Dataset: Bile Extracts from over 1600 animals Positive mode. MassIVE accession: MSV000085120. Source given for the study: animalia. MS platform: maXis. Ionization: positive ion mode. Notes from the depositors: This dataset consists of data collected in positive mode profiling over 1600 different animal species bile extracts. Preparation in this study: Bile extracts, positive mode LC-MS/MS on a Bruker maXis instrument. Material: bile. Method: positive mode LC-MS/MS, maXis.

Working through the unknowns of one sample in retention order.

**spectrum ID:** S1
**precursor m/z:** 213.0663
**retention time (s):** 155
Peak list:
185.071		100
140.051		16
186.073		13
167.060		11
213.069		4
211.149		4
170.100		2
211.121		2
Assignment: Neutral losses: CO to 185.071, CH2O2 to 167.060. Likely formula C12H8N2O2 ([M+H]+, ion C12H9N2O2+). This scan alone may not settle the call. (p = 0.80).
Chance of each structure for C12H8N2O2 [M+H]+: 9H-beta-carboline-3-carboxylic acid, O=C(O)c1cc2c3ccccc3nc-2c[nH]1: 11% | 9H-pyrido[3,4-b]indole-3-carboxylic acid, O=C(O)c1cc2c(cn1)[nH]c1ccccc12: 4% | other: 85%

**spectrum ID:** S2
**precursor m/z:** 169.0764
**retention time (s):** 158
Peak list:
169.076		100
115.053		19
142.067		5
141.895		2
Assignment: Likely formula C11H8N2 ([M+H]+, ion C11H9N2+). (p = 0.89).
Chance of each structure for C11H8N2 [M+H]+: Norharman, c1ccc2c(c1)[nH]c1cnccc12: 38% | Carboline, c1ccc2c(c1)[nH]c1ncccc12: 6% | other: 56%

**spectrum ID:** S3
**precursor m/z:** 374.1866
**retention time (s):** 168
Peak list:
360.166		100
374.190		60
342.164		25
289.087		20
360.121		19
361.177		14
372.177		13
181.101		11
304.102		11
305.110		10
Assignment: Tentative composition C20H25FN3O3+. This scan alone may not settle the call. Much of the strong signal is not assigned to this ion.

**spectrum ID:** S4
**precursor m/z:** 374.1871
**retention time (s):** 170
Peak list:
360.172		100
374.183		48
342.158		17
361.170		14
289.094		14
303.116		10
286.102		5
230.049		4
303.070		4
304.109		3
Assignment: Assigned ions: 360.172 C19H23FN3O3+, 342.158 C19H21FN3O2+. Tentative composition C20H25FN3O3+. (p = 0.63)

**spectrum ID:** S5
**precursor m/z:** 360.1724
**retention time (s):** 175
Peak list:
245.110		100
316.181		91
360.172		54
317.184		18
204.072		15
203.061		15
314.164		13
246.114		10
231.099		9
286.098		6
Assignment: Neutral losses: CO2 to 316.181. Fragments: 316.181 C18H23FN3O+, 314.164 C18H21FN3O+, 286.098 C15H13FN3O2+, 203.061 C11H8FN2O+. Tentatively Enrofloxacin, CCN1CCN(c2cc3c(cc2F)c(=O)c(C(=O)O)cn3C2CC2)CC1 (C19H22FN3O3, [M+H]+).

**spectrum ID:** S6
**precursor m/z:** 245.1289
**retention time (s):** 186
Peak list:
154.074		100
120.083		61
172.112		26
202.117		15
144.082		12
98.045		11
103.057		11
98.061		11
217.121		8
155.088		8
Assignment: Peaks explained: 172.112 C12H14N+, 144.082 C10H10N+. Likely formula C14H16N2O2 ([M+H]+, ion C14H17N2O2+). (p = 0.84).
Chance of each structure for C14H16N2O2 [M+H]+: cyclo(L-Phe-D-Pro), O=C1NC(Cc2ccccc2)C(=O)N2CCCC12: 28% | other: 72%

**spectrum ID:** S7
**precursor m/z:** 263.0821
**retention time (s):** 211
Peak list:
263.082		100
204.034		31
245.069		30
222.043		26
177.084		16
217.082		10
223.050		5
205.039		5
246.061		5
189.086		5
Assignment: Tentative composition C13H12FN2O3+. This scan alone may not settle the call.

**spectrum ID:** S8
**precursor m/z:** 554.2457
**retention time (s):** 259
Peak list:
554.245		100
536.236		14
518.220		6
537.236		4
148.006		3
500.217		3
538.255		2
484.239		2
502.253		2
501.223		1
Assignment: Neutral losses: H2O to 536.236, 3 H2O to 500.217. Tentative composition C29H36N3O8+. This scan alone may not settle the call. (p = 0.74)

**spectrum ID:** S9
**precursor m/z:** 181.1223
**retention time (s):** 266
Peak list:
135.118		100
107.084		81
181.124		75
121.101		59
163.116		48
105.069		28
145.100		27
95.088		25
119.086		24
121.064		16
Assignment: Neutral losses: 2 H2O to 145.100, CH2O2 to 135.118, C2H4O2 to 121.101. Candidate ion formulas, none certain: C11H17O2+ (score 0.87, explains 59%). If C11H17O2+: fragment formulas: 135.118 C10H15+, 107.084 C8H11+.

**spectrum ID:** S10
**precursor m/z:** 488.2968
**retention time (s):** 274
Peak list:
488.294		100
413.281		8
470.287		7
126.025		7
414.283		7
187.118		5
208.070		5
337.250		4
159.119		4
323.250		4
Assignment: Neutral losses: H2O to 470.287. Composition C26H43NNaO6+; not identified further. Likely class: Steroids and steroid derivatives. This scan alone may not settle the call. (p = 0.98)

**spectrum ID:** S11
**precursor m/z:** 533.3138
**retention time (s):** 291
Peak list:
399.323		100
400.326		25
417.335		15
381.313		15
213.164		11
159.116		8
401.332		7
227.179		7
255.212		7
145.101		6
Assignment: Main product ions: 227.179 C17H23+, 213.164 C16H21+, 159.116 C12H15+, 145.101 C11H13+. Composition C27H49O8S+; not identified further. Much of the strong signal is not assigned to this ion.

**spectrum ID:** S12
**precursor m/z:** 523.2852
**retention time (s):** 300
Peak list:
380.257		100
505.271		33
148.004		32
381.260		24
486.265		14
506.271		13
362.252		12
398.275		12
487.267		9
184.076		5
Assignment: Neutral losses: H2O to 505.271. Tentative composition C26H45NNaO6S+. What was isolated is the M+1 isotope of that ion. (p = 0.54)

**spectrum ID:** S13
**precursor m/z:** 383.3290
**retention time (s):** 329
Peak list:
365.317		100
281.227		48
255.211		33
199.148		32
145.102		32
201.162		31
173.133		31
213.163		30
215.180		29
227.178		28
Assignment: Neutral losses: H2O to 365.317. Fragments: 365.317 C27H41+, 281.227 C21H29+, 255.211 C19H27+, 199.148 C15H19+. Likely formula C27H46O3 ([M+H-2H2O]+, ion C27H43O+). Likely class: Steroids and steroid derivatives. (p = 0.79).
Chance of each structure for C27H46O3 [M+H-2H2O]+: CC(C)=CCCC(C)C1CCC2C3C(O)CC4CC(O)CCC4(C)C3CC(O)C12C: 11% | other: 89%

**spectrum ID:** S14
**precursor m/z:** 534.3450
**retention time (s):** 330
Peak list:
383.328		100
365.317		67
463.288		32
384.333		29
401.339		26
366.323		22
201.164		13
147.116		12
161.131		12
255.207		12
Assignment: Main product ions: 463.288 C27H43O4S+, 201.164 C15H21+. Tentative composition C27H52NO7S+.

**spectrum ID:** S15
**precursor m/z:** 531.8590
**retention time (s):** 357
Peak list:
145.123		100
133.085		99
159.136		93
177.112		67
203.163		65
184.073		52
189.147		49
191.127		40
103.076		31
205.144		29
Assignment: Small ions: 145.123 C8H17O2+.

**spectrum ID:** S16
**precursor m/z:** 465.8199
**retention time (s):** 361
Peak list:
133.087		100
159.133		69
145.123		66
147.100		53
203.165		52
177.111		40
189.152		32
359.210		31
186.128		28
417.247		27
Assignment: Small ions: 145.123 C8H17O2+.

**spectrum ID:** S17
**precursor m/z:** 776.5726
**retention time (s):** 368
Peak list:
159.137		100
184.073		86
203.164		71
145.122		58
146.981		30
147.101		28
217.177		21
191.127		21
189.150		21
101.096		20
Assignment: No annotation.

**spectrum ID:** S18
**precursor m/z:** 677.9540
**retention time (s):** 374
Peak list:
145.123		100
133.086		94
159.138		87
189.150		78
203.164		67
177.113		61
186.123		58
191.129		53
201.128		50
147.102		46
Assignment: Small ions: 145.123 C8H17O2+.

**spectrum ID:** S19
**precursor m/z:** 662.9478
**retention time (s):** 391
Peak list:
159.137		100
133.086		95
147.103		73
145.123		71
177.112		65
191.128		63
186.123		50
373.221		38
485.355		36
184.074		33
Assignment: Small ions: 145.123 C8H17O2+.

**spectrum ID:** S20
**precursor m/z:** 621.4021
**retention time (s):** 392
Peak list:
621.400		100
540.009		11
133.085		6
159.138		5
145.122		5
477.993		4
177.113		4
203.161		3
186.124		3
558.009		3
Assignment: Tentative composition C35H57O9+. This scan alone may not settle the call.

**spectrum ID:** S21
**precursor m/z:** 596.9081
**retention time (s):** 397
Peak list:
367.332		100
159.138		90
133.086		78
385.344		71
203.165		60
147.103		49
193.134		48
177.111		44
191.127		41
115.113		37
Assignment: Small ions: 115.113 C7H15O+.

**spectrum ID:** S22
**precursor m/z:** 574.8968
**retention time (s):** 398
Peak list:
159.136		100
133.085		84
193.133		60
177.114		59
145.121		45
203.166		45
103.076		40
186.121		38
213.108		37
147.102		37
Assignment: Small ions: 103.076 C5H11O2+.

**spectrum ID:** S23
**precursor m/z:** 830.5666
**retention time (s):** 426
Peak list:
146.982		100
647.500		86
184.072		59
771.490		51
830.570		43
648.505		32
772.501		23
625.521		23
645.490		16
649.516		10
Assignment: Neutral losses: C3H9N to 771.490. Fragments: 771.490 C43H73NaO8P+, 645.490 C43H65O4+, 625.521 C41H69O4+, 146.982 C2H5NaO4P+. Likely formula C46H82NO8P ([M+Na]+, ion C46H82NNaO8P+). Likely class: Glycerophospholipids. (p = 0.72)

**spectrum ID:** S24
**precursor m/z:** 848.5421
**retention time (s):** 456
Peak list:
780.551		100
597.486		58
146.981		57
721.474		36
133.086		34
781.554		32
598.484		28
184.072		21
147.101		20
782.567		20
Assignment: Tentative composition C45H80NNaO10P+. This ion alone may not settle the call. (p = 0.51)

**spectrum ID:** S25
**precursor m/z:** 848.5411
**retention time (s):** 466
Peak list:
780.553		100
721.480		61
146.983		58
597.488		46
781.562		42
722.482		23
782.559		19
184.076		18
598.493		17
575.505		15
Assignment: Tentative composition C45H80NNaO10P+. This ion alone may not settle the call. (p = 0.76)

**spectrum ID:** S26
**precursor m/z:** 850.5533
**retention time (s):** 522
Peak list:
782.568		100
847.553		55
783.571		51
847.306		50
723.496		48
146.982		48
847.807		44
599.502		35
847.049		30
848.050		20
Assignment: Tentative composition C45H82NNaO10P+. This ion alone may not settle the call. (p = 0.72)

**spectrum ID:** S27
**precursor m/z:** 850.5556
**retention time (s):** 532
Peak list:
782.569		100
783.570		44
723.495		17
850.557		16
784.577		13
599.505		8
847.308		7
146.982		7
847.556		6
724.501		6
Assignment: Tentative composition C45H82NNaO10P+. This ion alone may not settle the call. (p = 0.68)

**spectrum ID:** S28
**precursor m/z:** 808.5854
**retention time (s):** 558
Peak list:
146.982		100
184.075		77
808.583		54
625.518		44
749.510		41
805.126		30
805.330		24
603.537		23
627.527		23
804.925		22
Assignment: Neutral losses: C3H9N to 749.510. Assigned ions: 749.510 C43H74O8P+, 184.075 C12H10NO+, 146.982 C4H4O4P+. Probably PC 38:5, C46H82NO8P, as [M+H]+. (p = 0.88)

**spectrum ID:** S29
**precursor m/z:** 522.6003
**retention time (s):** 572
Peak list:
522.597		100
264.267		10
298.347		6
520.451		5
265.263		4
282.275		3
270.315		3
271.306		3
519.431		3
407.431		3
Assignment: Tentative composition C36H76N+. This scan alone may not settle the call.

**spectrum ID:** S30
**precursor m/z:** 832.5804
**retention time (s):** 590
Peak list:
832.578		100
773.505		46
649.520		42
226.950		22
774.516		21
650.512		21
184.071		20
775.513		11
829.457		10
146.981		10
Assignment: Neutral losses: C3H9N to 773.505. Main product ions: 773.505 C43H75NaO8P+, 146.981 C2H5NaO4P+. A weak lead: PC O-38:5;O, C46H84NO8P, [M+Na]+. (p = 0.59)

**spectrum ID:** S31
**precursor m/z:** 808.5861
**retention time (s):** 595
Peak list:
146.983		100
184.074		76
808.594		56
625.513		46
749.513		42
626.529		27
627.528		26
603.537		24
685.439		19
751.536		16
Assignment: Neutral losses: C3H9N to 749.513. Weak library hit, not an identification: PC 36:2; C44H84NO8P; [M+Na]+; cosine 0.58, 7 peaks.

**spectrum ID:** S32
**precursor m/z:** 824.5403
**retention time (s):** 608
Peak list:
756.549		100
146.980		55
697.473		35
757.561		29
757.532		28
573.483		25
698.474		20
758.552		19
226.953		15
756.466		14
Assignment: Tentative composition C45H79NO10P+. This scan alone may not settle the call. (p = 0.65)

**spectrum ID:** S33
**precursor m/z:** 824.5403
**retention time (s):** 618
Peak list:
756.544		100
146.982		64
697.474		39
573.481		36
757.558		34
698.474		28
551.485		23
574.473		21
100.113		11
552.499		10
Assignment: Tentative composition C45H79NO10P+. This scan alone may not settle the call.

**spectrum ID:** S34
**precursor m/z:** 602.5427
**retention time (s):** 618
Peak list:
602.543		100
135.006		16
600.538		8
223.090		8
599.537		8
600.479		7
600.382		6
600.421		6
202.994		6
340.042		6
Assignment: Tentative composition C37H73NNaO3+. This ion alone may not settle the call.
